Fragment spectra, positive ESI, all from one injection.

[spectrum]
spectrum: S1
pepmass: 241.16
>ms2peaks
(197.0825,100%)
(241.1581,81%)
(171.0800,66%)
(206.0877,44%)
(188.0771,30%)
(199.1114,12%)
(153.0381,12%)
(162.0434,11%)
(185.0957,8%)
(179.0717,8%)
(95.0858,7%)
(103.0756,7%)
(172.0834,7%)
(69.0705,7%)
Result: By mass alone: 95.0858 C7H11+. No formula scored well. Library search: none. RT = 47.3 min

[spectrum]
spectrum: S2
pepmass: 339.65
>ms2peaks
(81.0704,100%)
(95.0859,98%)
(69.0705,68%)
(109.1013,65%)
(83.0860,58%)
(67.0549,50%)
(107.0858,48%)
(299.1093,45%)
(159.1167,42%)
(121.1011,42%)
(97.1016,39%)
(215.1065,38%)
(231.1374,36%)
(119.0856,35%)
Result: By mass alone: 119.0856 C9H11+, 109.1013 C8H13+, 107.0858 C8H11+, 97.1016 C7H13+, 95.0859 C7H11+. No formula scored well. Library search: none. RT = 47.3 min

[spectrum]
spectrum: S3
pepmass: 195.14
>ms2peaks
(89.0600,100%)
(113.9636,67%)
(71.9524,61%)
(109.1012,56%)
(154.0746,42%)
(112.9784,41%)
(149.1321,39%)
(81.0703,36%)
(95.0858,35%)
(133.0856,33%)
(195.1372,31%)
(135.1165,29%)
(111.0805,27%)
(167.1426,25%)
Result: By mass alone: 95.0858 C7H11+, 89.0600 C4H9O2+. No formula scored well. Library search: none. RT = 47.3 min

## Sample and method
Species: Aspergillus wentii
Acquired on: Q Exactive
Data set: FAC-MS A terreus
Keywords: FAC-MS
